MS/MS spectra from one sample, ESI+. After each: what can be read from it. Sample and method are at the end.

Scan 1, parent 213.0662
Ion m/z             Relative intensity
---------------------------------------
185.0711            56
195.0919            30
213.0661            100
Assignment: C12H9N2O2+; most likely C12H8N2O2 as [M+H]+. No structure assigned. Confidence 0.80. Observed at 4.2 min.
Peak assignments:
  m/z 185.0711 C11H9N2O+ (CO lost)
  m/z 213.0661 precursor

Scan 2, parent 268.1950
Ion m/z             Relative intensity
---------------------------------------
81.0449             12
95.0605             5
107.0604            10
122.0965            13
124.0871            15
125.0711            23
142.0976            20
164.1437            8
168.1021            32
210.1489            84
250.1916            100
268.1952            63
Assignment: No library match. Formula: undetermined. Observed at 4.2 min.

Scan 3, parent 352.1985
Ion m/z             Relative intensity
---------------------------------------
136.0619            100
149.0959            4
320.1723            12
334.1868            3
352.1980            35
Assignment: C16H26N5O4+; most likely C16H25N5O4 as [M+H]+. No structure assigned. Confidence 0.82. Observed at 4.2 min.
Peak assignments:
  m/z 136.0619 C5H6N5+
  m/z 320.1723 C15H22N5O3+ (CH4O lost)
  m/z 352.1980 precursor

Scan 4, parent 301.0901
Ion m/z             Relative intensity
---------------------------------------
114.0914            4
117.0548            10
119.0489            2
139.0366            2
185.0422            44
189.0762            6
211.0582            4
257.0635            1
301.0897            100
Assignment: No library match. Tentative formulas, best first: C11H18NaO8+ 0.13; C17H17O3S+ 0.11. By mass alone: 117.0548 C5H9O3+, 114.0914 C6H12NO+. Observed at 4.3 min.

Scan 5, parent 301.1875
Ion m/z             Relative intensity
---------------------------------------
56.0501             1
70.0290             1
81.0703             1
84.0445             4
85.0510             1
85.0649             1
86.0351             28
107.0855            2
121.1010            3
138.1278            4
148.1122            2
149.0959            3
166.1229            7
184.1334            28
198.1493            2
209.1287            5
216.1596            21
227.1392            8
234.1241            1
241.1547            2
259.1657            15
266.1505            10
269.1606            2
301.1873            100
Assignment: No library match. Tentative formulas, best first: C13H25N4O4+ 0.63. If right, neutral C13H24N4O4, [M+H]+. If C13H25N4O4+: fragments: 269.1606 C12H21N4O3+, 266.1505 C13H20N3O3+, 259.1657 C12H23N2O4+, 241.1547 C12H21N2O3+, 234.1241 C12H16N3O2+, 227.1392 C11H19N2O3+, 216.1596 C11H22NO3+, 209.1287 C11H17N2O2+, 198.1493 C11H20NO2+, 184.1334 C10H18NO2+, 166.1229 C10H16NO+, 149.0959 C10H13O+, 148.1122 C10H14N+, 138.1278 C9H16N+, 121.1010 C9H13+, 107.0855 C8H11+, 84.0445 C4H6NO+, 81.0703 C6H9+. Neutral losses: H2O + NH3 to 266.1505. Observed at 4.6 min.

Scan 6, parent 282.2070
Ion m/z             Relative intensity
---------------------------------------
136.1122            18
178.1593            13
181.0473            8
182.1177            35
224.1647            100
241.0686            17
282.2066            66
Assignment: C16H28NO3+; most likely C16H27NO3 as [M+H]+. No structure assigned. A better scan would help confirm this. Confidence 0.70. Observed at 5.0 min.
Peak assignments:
  m/z 136.1122 C9H14N+ (C7H14O3 lost)
  m/z 178.1593 C12H20N+ (C4H8O3 lost)
  m/z 182.1177 C10H16NO2+ (C6H12O lost)
  m/z 224.1647 C13H22NO2+ (C3H6O lost)
  m/z 282.2066 precursor

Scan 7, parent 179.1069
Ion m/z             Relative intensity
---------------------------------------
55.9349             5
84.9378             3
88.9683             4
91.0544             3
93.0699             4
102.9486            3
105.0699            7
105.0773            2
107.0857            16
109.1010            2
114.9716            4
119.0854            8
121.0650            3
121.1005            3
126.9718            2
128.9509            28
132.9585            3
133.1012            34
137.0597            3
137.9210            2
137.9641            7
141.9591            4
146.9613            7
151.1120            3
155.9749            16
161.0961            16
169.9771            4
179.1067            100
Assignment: Ion formula C11H15O2+; adduct and structure open. A better scan would help confirm this. Confidence 0.98. Observed at 5.2 min.
Candidates, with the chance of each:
  Loliolide, CC1(C)CC(O)CC2(C)OC(=O)C=C12 as [M+H-H2O]+ (0.10)
  4a,7-dimethyl-6,8a-dihydro-5H-chromen-2-one, CC1=CC2OC(=O)C=CC2(C)CC1 as [M+H]+ (0.03)
  other (0.87)
Peak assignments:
  m/z 91.0544 C7H7+ (C4H8O2 lost)
  m/z 93.0699 C7H9+ (C4H6O2 lost)
  m/z 105.0699 C8H9+ (C3H6O2 lost)
  m/z 107.0857 C8H11+ (C3H4O2 lost)
  m/z 109.1010 C8H13+ (C3H2O2 lost)
  m/z 119.0854 C9H11+ (C2H4O2 lost)
  m/z 121.0650 C8H9O+ (C3H6O lost)
  m/z 121.1005 C9H13+ (C2H2O2 lost)
  m/z 133.1012 C10H13+ (CH2O2 lost)
  m/z 137.0597 C8H9O2+ (C3H6 lost)
  m/z 151.1120 C10H15O+ (CO lost)
  m/z 161.0961 C11H13O+ (H2O lost)
  m/z 179.1067 precursor

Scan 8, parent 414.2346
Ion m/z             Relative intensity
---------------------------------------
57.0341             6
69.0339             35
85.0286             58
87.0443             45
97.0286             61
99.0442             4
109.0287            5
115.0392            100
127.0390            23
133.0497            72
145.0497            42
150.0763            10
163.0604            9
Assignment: Tentatively hexyl 6-O-pentopyranosylhexopyranoside, CCCCCCOC1OC(COC2OCC(O)C(O)C2O)C(O)C(O)C1O or a related isomer (C17H32O10, [M+NH4]+). Confidence 0.53. Observed at 5.3 min.
Candidates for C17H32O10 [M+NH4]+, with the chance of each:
  hexyl 6-O-pentopyranosylhexopyranoside, CCCCCCOC1OC(COC2OCC(O)C(O)C2O)C(O)C(O)C1O (0.42)
  1-Hexanol arabinosylglucoside, CCCCCCOC1OC(COC2OC(CO)C(O)C2O)C(O)C(O)C1O (0.09)
  other (0.49)
Peak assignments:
  m/z 57.0341 C3H5O+
  m/z 69.0339 C4H5O+
  m/z 85.0286 C4H5O2+
  m/z 87.0443 C4H7O2+
  m/z 97.0286 C5H5O2+
  m/z 109.0287 C6H5O2+
  m/z 115.0392 C5H7O3+
  m/z 127.0390 C6H7O3+
  m/z 133.0497 C5H9O4+
  m/z 145.0497 C6H9O4+
  m/z 150.0763 C5H12NO4+
  m/z 163.0604 C6H11O5+

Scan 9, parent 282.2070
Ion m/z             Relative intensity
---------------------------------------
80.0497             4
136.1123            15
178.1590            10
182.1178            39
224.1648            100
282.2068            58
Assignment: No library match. Tentative formulas, best first: C16H28NO3+ 0.87. If right, neutral C16H27NO3, [M+H]+. If C16H28NO3+: fragment formulas: 224.1648 C13H22NO2+, 182.1178 C10H16NO2+, 178.1590 C12H20N+, 136.1123 C9H14N+, 80.0497 C5H6N+. Observed at 5.4 min.

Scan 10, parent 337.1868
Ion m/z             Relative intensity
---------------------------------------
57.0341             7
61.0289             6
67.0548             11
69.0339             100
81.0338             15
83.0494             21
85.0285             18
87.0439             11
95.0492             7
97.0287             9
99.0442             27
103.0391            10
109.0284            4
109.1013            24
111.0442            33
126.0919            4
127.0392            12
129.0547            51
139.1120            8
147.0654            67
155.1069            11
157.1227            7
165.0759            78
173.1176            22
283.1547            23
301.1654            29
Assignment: Best ion formula, uncertain: C15H29O8+. Confidence 0.58. Observed at 5.4 min.
Peak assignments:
  m/z 57.0341 C3H5O+
  m/z 61.0289 C2H5O2+
  m/z 67.0548 C5H7+
  m/z 69.0339 C4H5O+
  m/z 81.0338 C5H5O+
  m/z 83.0494 C5H7O+
  m/z 85.0285 C4H5O2+
  m/z 87.0439 C4H7O2+
  m/z 95.0492 C6H7O+
  m/z 97.0287 C5H5O2+
  m/z 99.0442 C5H7O2+
  m/z 103.0391 C4H7O3+
  m/z 109.0284 C6H5O2+
  m/z 109.1013 C8H13+
  m/z 111.0442 C6H7O2+
  m/z 127.0392 C6H7O3+
  m/z 129.0547 C6H9O3+
  m/z 139.1120 C9H15O+ (C6H14O7 lost)
  m/z 147.0654 C6H11O4+ (C9H18O4 lost)
  m/z 155.1069 C9H15O2+ (C6H14O6 lost)
  m/z 157.1227 C9H17O2+ (C6H12O6 lost)
  m/z 165.0759 C6H13O5+ (C9H16O3 lost)
  m/z 173.1176 C9H17O3+ (C6H12O5 lost)
  m/z 283.1547 C15H23O5+ (3 H2O lost)
  m/z 301.1654 C15H25O6+ (2 H2O lost)

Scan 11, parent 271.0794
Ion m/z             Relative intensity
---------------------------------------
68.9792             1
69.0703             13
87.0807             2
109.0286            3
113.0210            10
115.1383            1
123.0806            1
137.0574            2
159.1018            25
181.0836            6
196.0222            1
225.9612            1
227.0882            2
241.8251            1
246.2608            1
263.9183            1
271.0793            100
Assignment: C10H16NaO7+; most likely C10H16O7 as [M+Na]+. No structure assigned. This ion alone may not settle the call. Confidence 0.85. Observed at 5.5 min.
Peak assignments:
  m/z 69.0703 C5H9+
  m/z 87.0807 C5H11O+ (C5H5NaO6 lost)
  m/z 109.0286 C6H5O2+ (C4H11NaO5 lost)
  m/z 113.0210 C3H6NaO3+ (C7H10O4 lost)
  m/z 123.0806 C8H11O+ (C2H5NaO6 lost)
  m/z 137.0574 C6H10NaO2+ (C4H6O5 lost)
  m/z 159.1018 C8H15O3+ (C2HNaO4 lost)
  m/z 181.0836 C8H14NaO3+ (C2H2O4 lost)
  m/z 271.0793 precursor

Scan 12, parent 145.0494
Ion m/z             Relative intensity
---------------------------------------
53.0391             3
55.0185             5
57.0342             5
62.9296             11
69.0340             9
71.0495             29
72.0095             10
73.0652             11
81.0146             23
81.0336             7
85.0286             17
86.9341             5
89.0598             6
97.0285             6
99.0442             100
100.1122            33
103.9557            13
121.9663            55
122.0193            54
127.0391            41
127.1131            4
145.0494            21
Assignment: Ion formula C6H9O4+; adduct and structure open. Observed at 5.5 min.

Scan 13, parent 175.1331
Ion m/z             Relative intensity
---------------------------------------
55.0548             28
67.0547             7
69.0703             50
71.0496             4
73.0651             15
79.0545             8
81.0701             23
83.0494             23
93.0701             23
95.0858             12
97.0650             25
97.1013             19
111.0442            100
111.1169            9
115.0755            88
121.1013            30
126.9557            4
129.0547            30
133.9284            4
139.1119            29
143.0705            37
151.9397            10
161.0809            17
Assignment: C9H19O3+; most likely C9H18O3 as [M+H]+. No structure assigned. Confidence 0.98. Observed at 6.0 min.
Candidates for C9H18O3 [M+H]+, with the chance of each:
  9-Hydroxynonanoic acid, O=C(O)CCCCCCCCO (0.11)
  other (0.89)
Peak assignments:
  m/z 55.0548 C4H7+ (C5H12O3 lost)
  m/z 67.0547 C5H7+ (C4H12O3 lost)
  m/z 69.0703 C5H9+ (C4H10O3 lost)
  m/z 71.0496 C4H7O+ (C5H12O2 lost)
  m/z 73.0651 C4H9O+ (C5H10O2 lost)
  m/z 79.0545 C6H7+ (C3H12O3 lost)
  m/z 81.0701 C6H9+ (C3H10O3 lost)
  m/z 83.0494 C5H7O+ (C4H12O2 lost)
  m/z 93.0701 C7H9+ (C2H10O3 lost)
  m/z 95.0858 C7H11+ (C2H8O3 lost)
  m/z 97.0650 C6H9O+ (C3H10O2 lost)
  m/z 97.1013 C7H13+ (C2H6O3 lost)
  m/z 111.1169 C8H15+ (CH2O2 + H2O lost)
  m/z 115.0755 C6H11O2+ (C3H8O lost)
  m/z 121.1013 C9H13+ (3 H2O lost)
  m/z 139.1119 C9H15O+ (2 H2O lost)

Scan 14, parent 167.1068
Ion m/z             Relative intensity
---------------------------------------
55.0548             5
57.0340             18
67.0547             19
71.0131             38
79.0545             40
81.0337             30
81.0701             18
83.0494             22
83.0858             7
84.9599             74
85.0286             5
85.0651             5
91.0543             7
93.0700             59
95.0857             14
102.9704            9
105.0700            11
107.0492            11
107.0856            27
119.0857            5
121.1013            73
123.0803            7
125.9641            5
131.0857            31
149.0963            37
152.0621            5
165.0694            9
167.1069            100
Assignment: Ion formula C10H15O2+; adduct and structure open. Confidence 1.00. Observed at 6.8 min.
Peak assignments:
  m/z 55.0548 C4H7+ (C6H8O2 lost)
  m/z 57.0340 C3H5O+ (C7H10O lost)
  m/z 67.0547 C5H7+ (C5H8O2 lost)
  m/z 71.0131 C3H3O2+ (C7H12 lost)
  m/z 79.0545 C6H7+ (C4H8O2 lost)
  m/z 81.0337 C5H5O+ (C5H10O lost)
  m/z 81.0701 C6H9+ (C4H6O2 lost)
  m/z 83.0494 C5H7O+ (C5H8O lost)
  m/z 83.0858 C6H11+ (C4H4O2 lost)
  m/z 85.0286 C4H5O2+ (C6H10 lost)
  m/z 85.0651 C5H9O+ (C5H6O lost)
  m/z 91.0543 C7H7+ (C3H8O2 lost)
  m/z 93.0700 C7H9+ (C3H6O2 lost)
  m/z 95.0857 C7H11+ (C3H4O2 lost)
  m/z 105.0700 C8H9+ (C2H6O2 lost)
  m/z 107.0492 C7H7O+ (C3H8O lost)
  m/z 107.0856 C8H11+ (C2H4O2 lost)
  m/z 119.0857 C9H11+ (CH4O2 lost)
  m/z 121.1013 C9H13+ (CH2O2 lost)
  m/z 123.0803 C8H11O+ (C2H4O lost)
  m/z 131.0857 C10H11+ (2 H2O lost)
  m/z 149.0963 C10H13O+ (H2O lost)
  m/z 167.1069 precursor

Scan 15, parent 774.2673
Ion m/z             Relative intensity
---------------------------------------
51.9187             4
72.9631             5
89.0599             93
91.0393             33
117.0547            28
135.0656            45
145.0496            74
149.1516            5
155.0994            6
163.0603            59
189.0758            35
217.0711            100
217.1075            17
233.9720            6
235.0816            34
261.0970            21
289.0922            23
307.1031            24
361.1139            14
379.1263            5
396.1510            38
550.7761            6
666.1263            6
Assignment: Best ion formula, uncertain: C30H48NO22+. Confidence 0.82. Observed at 6.9 min.
Peak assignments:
  m/z 89.0599 C4H9O2+
  m/z 91.0393 C3H7O3+
  m/z 117.0547 C5H9O3+
  m/z 135.0656 C5H11O4+
  m/z 145.0496 C6H9O4+
  m/z 163.0603 C6H11O5+
  m/z 189.0758 C8H13O5+
  m/z 217.0711 C9H13O6+
  m/z 217.1075 C10H17O5+
  m/z 235.0816 C9H15O7+
  m/z 261.0970 C11H17O7+
  m/z 289.0922 C12H17O8+
  m/z 307.1031 C12H19O9+
  m/z 361.1139 C15H21O10+
  m/z 396.1510 C15H26NO11+

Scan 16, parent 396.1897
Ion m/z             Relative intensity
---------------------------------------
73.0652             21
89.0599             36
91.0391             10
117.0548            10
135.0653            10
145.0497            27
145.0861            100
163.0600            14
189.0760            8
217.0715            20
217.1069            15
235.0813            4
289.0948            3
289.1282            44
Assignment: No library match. Formula: undetermined. By mass alone: 163.0600 C6H11O5+, 145.0861 C7H13O3+, 145.0497 C6H9O4+, 135.0653 C5H11O4+, 117.0548 C5H9O3+, 91.0391 C3H7O3+, 89.0599 C4H9O2+, 73.0652 C4H9O+. Often a marker: 89.0599 (polyethylene glycol unit); isomers are possible. Observed at 6.9 min.

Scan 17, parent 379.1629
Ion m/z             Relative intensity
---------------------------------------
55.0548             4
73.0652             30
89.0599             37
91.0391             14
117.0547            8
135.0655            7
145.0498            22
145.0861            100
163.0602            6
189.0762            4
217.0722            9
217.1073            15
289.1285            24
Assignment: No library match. Tentative formulas, best first: C15H28N2O7P+ 0.10. By mass alone: 163.0602 C6H11O5+, 145.0861 C7H13O3+, 145.0498 C6H9O4+, 135.0655 C5H11O4+, 117.0547 C5H9O3+, 91.0391 C3H7O3+, 89.0599 C4H9O2+, 73.0652 C4H9O+. Often a marker: 89.0599 (polyethylene glycol unit); isomers are possible. Observed at 6.9 min.

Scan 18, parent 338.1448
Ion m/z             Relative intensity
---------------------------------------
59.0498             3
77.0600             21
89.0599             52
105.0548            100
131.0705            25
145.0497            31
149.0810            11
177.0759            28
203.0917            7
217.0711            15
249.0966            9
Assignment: C13H24NO9+; most likely C13H20O9 as [M+NH4]+. No structure assigned. Confidence 0.72. Observed at 7.1 min.
Candidates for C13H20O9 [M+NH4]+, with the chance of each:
  COC(C)C(=O)OC(C)C(=O)OC(C)C(=O)OC(C)C(=O)O (0.18)
  COC(=O)C(C)OC(=O)C(C)OC(=O)C(C)OC(=O)C(C)O (in silico) (0.13)
  other (0.69)
Peak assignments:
  m/z 77.0600 C3H9O2+
  m/z 89.0599 C4H9O2+
  m/z 105.0548 C4H9O3+
  m/z 131.0705 C6H11O3+
  m/z 145.0497 C6H9O4+ (C7H15NO5 lost)
  m/z 149.0810 C6H13O4+ (C7H11NO5 lost)
  m/z 177.0759 C7H13O5+ (C6H11NO4 lost)
  m/z 203.0917 C9H15O5+ (C4H9NO4 lost)
  m/z 217.0711 C9H13O6+ (C4H11NO3 lost)
  m/z 249.0966 C10H17O7+ (C3H7NO2 lost)

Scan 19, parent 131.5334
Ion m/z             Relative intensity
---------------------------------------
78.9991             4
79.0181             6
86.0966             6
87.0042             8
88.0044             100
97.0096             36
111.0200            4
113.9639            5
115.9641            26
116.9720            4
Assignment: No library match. Formula: undetermined. Observed at 7.7 min.

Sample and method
Mass spectrometer: Q Exactive
Study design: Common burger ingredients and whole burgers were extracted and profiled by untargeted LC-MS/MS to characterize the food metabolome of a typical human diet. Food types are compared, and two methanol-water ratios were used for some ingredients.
Run details: method: reverse phase C18, positive ESI, Q Exactive; material: Pickles; extract: methanol-water 1:1
Data set: Burger ingredients common human diet
